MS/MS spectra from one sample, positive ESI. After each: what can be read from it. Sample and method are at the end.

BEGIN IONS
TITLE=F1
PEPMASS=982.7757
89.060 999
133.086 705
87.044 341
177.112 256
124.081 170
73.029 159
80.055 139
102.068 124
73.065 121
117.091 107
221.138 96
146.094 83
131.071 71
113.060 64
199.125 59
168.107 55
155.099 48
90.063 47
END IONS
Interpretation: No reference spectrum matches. No formula scored well. By mass alone: 133.086 C6H13O3+, 131.071 C6H11O3+, 117.091 C6H13O2+, 113.060 C6H9O2+, 89.060 C4H9O2+, 87.044 C4H7O2+, 73.065 C4H9O+, 73.029 C3H5O2+.

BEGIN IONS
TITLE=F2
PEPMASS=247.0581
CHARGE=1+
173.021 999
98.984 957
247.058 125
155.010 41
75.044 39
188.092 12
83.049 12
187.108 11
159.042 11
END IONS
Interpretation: [M+H]+ of C6H15O8P, probably glycero-3-phospho-(1'-glycerol), O=P(O)(OCC(O)CO)OCC(O)CO. (p = 0.72).
Peak formulas, by exact mass: 98.984 H4O4P+ (loss of C6H12O4); 155.010 C3H8O5P+ (loss of C3H8O3); 173.021 C3H10O6P+ (loss of C3H6O2); 247.058 C6H16O8P+ precursor
Chance of each structure for C6H15O8P [M+H]+: 0.72 glycero-3-phospho-(1'-glycerol), O=P(O)(OCC(O)CO)OCC(O)CO; 0.04 O=P(O)(OCC(O)CO)OC(CO)CO; 0.24 something else

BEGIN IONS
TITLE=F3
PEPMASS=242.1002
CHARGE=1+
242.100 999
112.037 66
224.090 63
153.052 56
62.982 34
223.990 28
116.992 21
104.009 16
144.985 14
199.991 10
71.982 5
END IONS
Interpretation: Tentatively pantothenic acid, CC(C)(CO)C(O)C(=O)NCCC(=O)O (C9H17NO5, [M+Na]+). Class: Organooxygen compounds. (p = 0.67).
Peak formulas, by exact mass: 112.037 C3H7NNaO2+ (loss of C6H10O3); 153.052 C6H10NaO3+ (loss of C3H7NO2); 224.090 C9H15NNaO4+ (loss of H2O); 242.100 C9H17NNaO5+ precursor
Chance of each structure for C9H17NO5 [M+Na]+: 0.67 pantothenic acid, CC(C)(CO)C(O)C(=O)NCCC(=O)O; 0.04 CC(C)(CO)C(O)C(=O)OCCC(N)=O; 0.04 3-[(2,4-dihydroxy-4-methylpentanoyl)amino]propanoic acid, CC(C)(O)CC(O)C(=O)NCCC(=O)O; 0.25 something else

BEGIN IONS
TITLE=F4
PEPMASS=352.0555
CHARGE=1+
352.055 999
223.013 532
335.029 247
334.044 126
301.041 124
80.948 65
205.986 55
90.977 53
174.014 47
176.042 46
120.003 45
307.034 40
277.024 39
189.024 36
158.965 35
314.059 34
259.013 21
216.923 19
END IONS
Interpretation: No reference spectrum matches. No formula scored well. Precursor loses NH3 to 335.029, H2O to 334.044, C5H7NO3 to 223.013.

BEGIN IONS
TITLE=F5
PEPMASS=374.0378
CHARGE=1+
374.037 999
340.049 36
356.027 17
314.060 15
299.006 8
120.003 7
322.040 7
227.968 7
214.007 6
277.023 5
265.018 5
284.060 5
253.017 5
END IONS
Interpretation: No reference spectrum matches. No formula scored well. Precursor loses H2O to 356.027, H2S to 340.049, C2H5NO2 to 299.006.

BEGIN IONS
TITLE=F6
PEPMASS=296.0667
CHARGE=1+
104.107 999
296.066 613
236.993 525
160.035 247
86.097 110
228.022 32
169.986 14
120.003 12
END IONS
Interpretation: [M+K]+ of C8H20NO6P, probably Glycero-3-phosphocholine, C[N+](C)(C)CCOP(=O)([O-])OCC(O)CO. (p = 0.77).
Peak formulas, by exact mass: 86.097 C5H12N+; 104.107 C5H14NO+ choline; 236.993 C5H11KO6P+ from *CCOP(=O)([O-])OCC(O)CO; 296.066 C8H20KNO6P+ precursor
Chance of each structure for C8H20NO6P [M+K]+: 0.77 Glycero-3-phosphocholine, C[N+](C)(C)CCOP(=O)([O-])OCC(O)CO; 0.23 something else

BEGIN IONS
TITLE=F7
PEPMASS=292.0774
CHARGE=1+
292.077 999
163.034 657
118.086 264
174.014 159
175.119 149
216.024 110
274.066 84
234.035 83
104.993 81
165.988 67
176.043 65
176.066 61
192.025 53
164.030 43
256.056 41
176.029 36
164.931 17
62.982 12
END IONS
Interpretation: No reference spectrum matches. Ranked ion formulas (unconfirmed): C11H19NO4PS+ (78% of fragment height). Precursor loses H2O to 274.066, C5H7NO3 to 163.034. By mass alone: 118.086 C5H12NO2+.

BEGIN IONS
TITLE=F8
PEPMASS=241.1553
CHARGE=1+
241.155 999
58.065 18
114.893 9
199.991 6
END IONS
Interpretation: Tentative composition C12H21N2O3+. (p = 0.88).
Peak formulas, by exact mass: 58.065 C3H8N+ (loss of C9H13NO3); 241.155 C12H21N2O3+ precursor

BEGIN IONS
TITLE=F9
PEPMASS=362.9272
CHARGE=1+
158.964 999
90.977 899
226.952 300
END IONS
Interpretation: Likely salt cluster ion: C5H5O10Na6+. (p = 0.94).

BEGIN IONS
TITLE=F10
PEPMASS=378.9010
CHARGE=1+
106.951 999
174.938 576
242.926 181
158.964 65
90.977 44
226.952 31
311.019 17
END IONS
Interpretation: Likely inorganic or metal-containing ion. (p = 0.80).

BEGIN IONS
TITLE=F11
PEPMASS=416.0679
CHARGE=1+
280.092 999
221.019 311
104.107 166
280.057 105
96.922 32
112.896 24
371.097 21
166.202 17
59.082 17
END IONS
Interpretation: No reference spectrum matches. Ranked ion formulas (unconfirmed): C15H19N3O7PS+ (76% of fragment height). By mass alone: 104.107 C5H14NO+.

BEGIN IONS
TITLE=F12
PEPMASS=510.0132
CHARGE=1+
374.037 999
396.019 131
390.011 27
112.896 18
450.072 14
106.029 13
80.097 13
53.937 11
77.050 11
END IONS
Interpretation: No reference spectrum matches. Ranked ion formulas (unconfirmed): C17H13NNaO16+ (74% of fragment height).

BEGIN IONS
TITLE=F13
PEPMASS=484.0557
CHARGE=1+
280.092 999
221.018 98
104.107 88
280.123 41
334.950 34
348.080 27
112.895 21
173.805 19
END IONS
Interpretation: Tentative composition C23H19ClN3O3S2+. (p = 0.52).
Peak formulas, by exact mass: 221.018 C12H10ClS+; 280.092 C18H16OS+•

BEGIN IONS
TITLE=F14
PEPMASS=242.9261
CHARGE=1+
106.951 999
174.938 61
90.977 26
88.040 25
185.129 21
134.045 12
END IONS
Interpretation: Likely inorganic or metal-containing ion. (p = 0.80).

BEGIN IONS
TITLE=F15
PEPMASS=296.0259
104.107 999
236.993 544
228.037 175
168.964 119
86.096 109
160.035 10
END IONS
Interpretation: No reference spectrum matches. No formula scored well. By mass alone: 86.096 C5H12N+.

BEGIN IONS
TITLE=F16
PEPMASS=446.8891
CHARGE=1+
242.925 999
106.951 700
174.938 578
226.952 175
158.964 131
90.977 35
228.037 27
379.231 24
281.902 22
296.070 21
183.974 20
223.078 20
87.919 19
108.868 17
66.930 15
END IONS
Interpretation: Likely inorganic or metal-containing ion. (p = 0.80).

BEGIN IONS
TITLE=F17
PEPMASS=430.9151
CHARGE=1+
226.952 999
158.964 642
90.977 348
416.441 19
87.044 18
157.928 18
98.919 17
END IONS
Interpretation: Likely inorganic or metal-containing ion. (p = 0.80).

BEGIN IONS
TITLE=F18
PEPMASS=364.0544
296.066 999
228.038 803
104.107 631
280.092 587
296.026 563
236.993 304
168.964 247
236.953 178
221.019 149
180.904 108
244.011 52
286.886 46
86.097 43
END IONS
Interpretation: Tentative composition C9H21KNNaO8P+. Another ion of the same compound would help confirm this. (p = 0.84).
Peak formulas, by exact mass: 86.097 C5H12N+; 104.107 C5H14NO+; 236.953 C2H8KNaO7P+ (loss of C7H13NO); 236.993 C5H11KO6P+ (loss of C4H10NNaO2); 244.011 C5H13KNNaO4P+ (loss of C4H8O4); 280.092 C8H20NNaO6P+ (loss of CHKO2); 296.066 C8H20KNO6P+ (loss of CHNaO2)

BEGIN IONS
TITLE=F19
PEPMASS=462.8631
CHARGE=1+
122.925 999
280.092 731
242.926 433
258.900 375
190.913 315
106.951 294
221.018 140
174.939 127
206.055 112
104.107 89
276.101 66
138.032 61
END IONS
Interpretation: Likely inorganic or metal-containing ion. (p = 0.80).

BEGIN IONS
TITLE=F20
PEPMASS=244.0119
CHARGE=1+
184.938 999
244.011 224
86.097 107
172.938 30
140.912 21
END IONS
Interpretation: Likely inorganic or metal-containing ion. (p = 0.80).

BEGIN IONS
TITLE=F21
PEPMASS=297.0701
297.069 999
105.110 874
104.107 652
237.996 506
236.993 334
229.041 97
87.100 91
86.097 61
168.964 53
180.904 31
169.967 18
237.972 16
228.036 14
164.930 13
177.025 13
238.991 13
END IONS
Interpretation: Tentative composition C8H20KNO6P+. The selected precursor is its M+1 isotope peak.

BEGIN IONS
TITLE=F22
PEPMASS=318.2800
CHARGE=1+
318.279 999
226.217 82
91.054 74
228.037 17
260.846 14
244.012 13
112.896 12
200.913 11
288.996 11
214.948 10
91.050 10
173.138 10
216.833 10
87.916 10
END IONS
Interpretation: Tentative composition C21H36NO+. (p = 0.83).
Peak formulas, by exact mass: 91.054 C7H7+; 226.217 C14H28NO+ (loss of C7H8); 318.279 C21H36NO+ precursor

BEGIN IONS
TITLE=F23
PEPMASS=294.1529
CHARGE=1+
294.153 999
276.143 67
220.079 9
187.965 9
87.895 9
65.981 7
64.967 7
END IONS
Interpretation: [M+H]+ of C16H23NO2S; a weak lead is 1-(1-benzothiophen-5-yl)-2-[2-(diethylamino)ethoxy]ethanol, CCN(CC)CCOCC(O)c1ccc2sccc2c1 or something close to it. (p = 0.59).
Peak formulas, by exact mass: 220.079 C12H14NOS+ (loss of C4H10O); 276.143 C16H22NOS+ (loss of H2O); 294.153 C16H24NO2S+ precursor
Chance of each structure for C16H23NO2S [M+H]+: 0.30 1-(1-benzothiophen-5-yl)-2-[2-(diethylamino)ethoxy]ethanol, CCN(CC)CCOCC(O)c1ccc2sccc2c1; 0.04 O=C(c1cccs1)C1CCN(C2CCCCC2O)CC1; 0.66 something else

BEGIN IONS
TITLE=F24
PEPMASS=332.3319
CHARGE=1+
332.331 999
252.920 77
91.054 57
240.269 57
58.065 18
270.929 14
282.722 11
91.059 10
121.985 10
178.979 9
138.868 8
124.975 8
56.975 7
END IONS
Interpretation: Ion formula C23H42N+; adduct and structure open.

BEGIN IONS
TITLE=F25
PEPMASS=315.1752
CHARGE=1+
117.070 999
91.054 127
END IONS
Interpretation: Tentative composition C23H23O+. (p = 0.78).
Peak formulas, by exact mass: 91.054 C7H7+; 117.070 C9H9+ (loss of C14H14O)

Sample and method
Sample origin: Homo sapiens
MS platform: Thermo Q Exactive Orbitrap
Method: positive polarity, reversed-phase C18
Strain: LNCaP AI
Extract: butanol-methanol (1:1)
Material: LNCaP AI cells
This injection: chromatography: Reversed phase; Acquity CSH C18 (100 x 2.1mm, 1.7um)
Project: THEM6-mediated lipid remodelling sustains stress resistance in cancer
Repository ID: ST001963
